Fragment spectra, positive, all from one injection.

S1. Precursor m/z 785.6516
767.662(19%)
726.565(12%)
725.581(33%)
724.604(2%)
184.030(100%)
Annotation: Ion formula probably C45H90N2O6P+. Elutes at 22.5 min.

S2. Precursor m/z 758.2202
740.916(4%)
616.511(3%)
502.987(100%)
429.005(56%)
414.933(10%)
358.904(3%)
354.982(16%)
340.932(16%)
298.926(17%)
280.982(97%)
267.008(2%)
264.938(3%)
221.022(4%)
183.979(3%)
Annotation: Reads as siloxane background ion. A better scan would help confirm this. Elutes at 22.6 min.

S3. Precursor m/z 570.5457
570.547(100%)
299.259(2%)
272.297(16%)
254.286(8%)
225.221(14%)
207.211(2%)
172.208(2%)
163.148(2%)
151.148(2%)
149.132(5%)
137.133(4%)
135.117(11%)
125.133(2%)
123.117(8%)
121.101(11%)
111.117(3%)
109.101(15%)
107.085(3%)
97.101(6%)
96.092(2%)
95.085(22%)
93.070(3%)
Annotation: Low-mass fragments fit 135.117 C10H15+, 123.117 C9H15+, 121.101 C9H13+, 109.101 C8H13+, 95.085 C7H11+. Elutes at 22.6 min.

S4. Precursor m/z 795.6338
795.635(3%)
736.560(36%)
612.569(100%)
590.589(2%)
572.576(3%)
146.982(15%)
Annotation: Mass differences fit C3H9N to 736.560. Likely formula C44H89N2O6P ([M+Na]+, ion C44H89N2NaO6P+). Elutes at 22.7 min.

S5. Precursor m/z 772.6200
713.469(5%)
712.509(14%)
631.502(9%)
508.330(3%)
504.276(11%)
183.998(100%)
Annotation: Ion formula probably C44H87NO7P+. A better scan would help confirm this. Much of the strong signal is not assigned to this ion. Elutes at 22.7 min.

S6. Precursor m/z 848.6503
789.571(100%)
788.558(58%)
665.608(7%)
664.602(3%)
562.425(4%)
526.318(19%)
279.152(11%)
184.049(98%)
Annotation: Ion formula probably C50H91NO7P+. A better scan would help confirm this. Elutes at 22.7 min.

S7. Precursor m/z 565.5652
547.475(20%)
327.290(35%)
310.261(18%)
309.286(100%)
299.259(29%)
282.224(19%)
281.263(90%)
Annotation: Ion formula C36H73N2O2+; adduct and structure open. A better scan would help confirm this. Much of the strong signal is not assigned to this ion. Elutes at 22.8 min.

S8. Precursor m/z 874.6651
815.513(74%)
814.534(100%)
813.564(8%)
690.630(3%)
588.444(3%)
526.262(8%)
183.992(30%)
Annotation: Ion formula probably C52H93NO7P+. A better scan would help confirm this. Much of the strong signal is not assigned to this ion. Elutes at 22.9 min.

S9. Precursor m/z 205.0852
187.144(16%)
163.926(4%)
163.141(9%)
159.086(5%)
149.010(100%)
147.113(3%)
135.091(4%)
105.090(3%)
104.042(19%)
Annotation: Ion formula probably C12H13O3+. A better scan would help confirm this. Much of the strong signal is not assigned to this ion. Elutes at 22.9 min.

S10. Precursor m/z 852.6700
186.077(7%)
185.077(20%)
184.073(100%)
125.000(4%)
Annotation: Tentatively the lipid PC O-42:5 (C50H92NO7P, [M+H]+). What was isolated is the M+2 isotope of that ion. Elutes at 22.9 min.

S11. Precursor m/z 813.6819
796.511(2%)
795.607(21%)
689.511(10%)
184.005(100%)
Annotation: Ion formula probably C47H94N2O6P+. A better scan would help confirm this. Much of the strong signal is not assigned to this ion. Elutes at 23.0 min.

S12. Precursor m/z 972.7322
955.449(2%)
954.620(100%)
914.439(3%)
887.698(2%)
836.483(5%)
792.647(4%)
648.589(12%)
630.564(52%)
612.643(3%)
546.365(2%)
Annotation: Ion formula probably C54H102NO13+. A better scan would help confirm this. Much of the strong signal is not assigned to this ion. Elutes at 23.0 min.

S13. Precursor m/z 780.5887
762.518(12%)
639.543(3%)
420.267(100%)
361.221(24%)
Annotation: Ion formula C45H83NO7P+; adduct and structure open. A better scan would help confirm this. Elutes at 23.0 min.

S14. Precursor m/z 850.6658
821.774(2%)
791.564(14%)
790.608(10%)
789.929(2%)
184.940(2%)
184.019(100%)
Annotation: Ion formula probably C50H93NO7P+. A better scan would help confirm this. Much of the strong signal is not assigned to this ion. Elutes at 23.0 min.

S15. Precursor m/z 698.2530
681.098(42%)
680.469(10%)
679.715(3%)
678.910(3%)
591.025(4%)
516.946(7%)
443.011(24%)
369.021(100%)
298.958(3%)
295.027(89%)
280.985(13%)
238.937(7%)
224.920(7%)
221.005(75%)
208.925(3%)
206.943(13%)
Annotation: Reads as siloxane background ion. A better scan would help confirm this. Elutes at 23.0 min.

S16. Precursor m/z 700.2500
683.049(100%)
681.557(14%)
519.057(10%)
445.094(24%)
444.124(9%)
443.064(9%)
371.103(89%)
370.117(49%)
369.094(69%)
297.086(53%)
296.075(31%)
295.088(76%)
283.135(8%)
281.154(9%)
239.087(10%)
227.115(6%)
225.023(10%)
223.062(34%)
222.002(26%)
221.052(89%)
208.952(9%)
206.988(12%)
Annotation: Reads as siloxane background ion. A better scan would help confirm this. Elutes at 23.0 min.

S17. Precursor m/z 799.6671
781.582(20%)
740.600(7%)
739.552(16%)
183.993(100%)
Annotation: Ion formula C46H92N2O6P+; adduct and structure open. A better scan would help confirm this. Elutes at 23.1 min.

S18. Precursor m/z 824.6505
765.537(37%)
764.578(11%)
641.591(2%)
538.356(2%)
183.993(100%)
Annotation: Ion formula probably C48H91NO7P+. A better scan would help confirm this. Elutes at 23.1 min.

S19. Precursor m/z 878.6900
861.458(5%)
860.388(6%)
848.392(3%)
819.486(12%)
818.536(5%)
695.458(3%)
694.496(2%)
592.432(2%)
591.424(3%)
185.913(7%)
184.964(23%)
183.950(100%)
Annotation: Ion formula probably C52H95NO7P+. What was isolated is the M+2 isotope of that ion. Elutes at 23.1 min.

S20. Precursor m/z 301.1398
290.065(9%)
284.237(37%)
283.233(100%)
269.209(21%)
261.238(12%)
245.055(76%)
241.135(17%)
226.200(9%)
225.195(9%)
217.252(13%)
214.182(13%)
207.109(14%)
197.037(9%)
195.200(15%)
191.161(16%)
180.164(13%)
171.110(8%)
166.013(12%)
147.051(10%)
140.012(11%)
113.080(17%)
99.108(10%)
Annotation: Ion formula C16H22NaO4+; adduct and structure open. This ion alone may not settle the call. Elutes at 23.1 min.

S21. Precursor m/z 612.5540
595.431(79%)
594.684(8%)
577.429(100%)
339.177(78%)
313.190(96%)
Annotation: Ion formula C37H74NO5+; adduct and structure open. A better scan would help confirm this. Much of the strong signal is not assigned to this ion. Elutes at 23.2 min.

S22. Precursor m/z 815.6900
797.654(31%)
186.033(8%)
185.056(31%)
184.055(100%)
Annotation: Ion formula probably C47H94N2O6P+. What was isolated is the M+2 isotope of that ion. Elutes at 23.3 min.

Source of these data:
MS platform: LTQ Velos ETD
Preparation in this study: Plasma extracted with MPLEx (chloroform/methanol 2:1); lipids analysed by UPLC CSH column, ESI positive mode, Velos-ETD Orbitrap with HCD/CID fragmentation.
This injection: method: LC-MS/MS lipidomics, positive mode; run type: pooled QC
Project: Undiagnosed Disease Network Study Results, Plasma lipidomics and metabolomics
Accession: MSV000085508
